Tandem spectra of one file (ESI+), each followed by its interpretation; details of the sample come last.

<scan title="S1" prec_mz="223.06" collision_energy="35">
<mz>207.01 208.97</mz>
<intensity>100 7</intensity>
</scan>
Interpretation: Likely siloxane background ion. This scan alone may not settle the call. Confidence 0.93. Observed at 1729 s.

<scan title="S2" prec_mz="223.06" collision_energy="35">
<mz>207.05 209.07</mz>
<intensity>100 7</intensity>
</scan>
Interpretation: Likely siloxane background ion. This scan alone may not settle the call. Confidence 0.93. Observed at 1643 s.

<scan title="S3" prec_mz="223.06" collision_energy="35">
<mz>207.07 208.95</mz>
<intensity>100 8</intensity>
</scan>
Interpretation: Likely siloxane background ion. This scan alone may not settle the call. Confidence 0.93. Observed at 1661 s.

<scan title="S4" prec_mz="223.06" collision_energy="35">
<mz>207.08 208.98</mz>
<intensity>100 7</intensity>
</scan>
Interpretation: Likely siloxane background ion. This scan alone may not settle the call. Confidence 0.93. Observed at 1727 s.

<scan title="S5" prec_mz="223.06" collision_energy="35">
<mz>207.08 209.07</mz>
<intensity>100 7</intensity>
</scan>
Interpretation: Likely siloxane background ion. This scan alone may not settle the call. Confidence 0.93. Observed at 1725 s.

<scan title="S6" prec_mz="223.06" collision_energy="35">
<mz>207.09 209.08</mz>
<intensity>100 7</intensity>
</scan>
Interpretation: Likely siloxane background ion. This scan alone may not settle the call. Confidence 0.93. Observed at 1669 s.

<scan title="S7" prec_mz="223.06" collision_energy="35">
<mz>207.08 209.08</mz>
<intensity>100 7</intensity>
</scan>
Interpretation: Likely siloxane background ion. This scan alone may not settle the call. Confidence 0.93. Observed at 1642 s.

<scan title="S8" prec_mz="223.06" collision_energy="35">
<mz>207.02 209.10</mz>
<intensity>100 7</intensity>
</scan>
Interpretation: Likely siloxane background ion. This scan alone may not settle the call. Confidence 0.93. Observed at 1650 s.

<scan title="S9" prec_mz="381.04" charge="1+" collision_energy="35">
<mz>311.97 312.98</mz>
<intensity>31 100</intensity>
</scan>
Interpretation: Likely inorganic or metal-containing ion. Confidence 0.65. Observed at 1642 s.

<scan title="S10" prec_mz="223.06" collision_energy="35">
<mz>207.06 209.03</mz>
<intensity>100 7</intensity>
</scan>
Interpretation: Likely siloxane background ion. This scan alone may not settle the call. Confidence 0.93. Observed at 1647 s.

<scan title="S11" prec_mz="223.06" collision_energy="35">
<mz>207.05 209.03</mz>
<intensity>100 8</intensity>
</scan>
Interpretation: Likely siloxane background ion. This scan alone may not settle the call. Confidence 0.93. Observed at 1657 s.

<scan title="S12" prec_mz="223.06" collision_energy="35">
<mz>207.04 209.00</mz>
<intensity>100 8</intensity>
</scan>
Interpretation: Likely siloxane background ion. This scan alone may not settle the call. Confidence 0.93. Observed at 1654 s.

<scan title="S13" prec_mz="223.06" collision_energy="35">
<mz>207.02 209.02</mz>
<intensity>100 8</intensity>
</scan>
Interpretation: Likely siloxane background ion. This scan alone may not settle the call. Confidence 0.93. Observed at 1671 s.

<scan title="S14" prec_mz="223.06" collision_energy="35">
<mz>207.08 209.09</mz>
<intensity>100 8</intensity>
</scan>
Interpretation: Likely siloxane background ion. This scan alone may not settle the call. Confidence 0.93. Observed at 1645 s.

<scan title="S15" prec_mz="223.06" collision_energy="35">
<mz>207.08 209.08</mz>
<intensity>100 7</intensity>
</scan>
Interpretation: Likely siloxane background ion. This scan alone may not settle the call. Confidence 0.93. Observed at 1723 s.

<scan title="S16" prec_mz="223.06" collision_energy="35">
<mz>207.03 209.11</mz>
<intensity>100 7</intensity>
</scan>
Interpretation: Likely siloxane background ion. This scan alone may not settle the call. Confidence 0.93. Observed at 1665 s.

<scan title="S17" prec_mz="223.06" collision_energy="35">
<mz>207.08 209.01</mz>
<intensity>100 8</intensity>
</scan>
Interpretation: Likely siloxane background ion. This scan alone may not settle the call. Confidence 0.93. Observed at 1674 s.

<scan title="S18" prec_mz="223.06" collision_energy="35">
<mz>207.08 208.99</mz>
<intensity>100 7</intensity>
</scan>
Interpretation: Likely siloxane background ion. This scan alone may not settle the call. Confidence 0.93. Observed at 1648 s.

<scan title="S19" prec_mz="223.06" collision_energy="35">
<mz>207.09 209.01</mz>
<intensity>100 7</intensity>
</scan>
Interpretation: Likely siloxane background ion. This scan alone may not settle the call. Confidence 0.93. Observed at 1659 s.

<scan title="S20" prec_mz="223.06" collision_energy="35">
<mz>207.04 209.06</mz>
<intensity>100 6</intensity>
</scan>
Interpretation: Likely siloxane background ion. This scan alone may not settle the call. Confidence 0.93. Observed at 1652 s.

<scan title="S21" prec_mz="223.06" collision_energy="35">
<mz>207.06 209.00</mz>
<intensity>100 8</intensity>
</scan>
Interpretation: Likely siloxane background ion. This scan alone may not settle the call. Confidence 0.93. Observed at 1655 s.

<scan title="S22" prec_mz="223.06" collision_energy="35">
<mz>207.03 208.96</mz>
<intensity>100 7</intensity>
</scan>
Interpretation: Likely siloxane background ion. This scan alone may not settle the call. Confidence 0.93. Observed at 1663 s.

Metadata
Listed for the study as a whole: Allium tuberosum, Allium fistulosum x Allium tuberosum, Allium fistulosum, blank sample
Instrument: LTQ-FT (Thermo Fisher Scientific)
This injection: cultivar: Nissatonegi; tissue: leaf; organism: Allium fistulosum
Data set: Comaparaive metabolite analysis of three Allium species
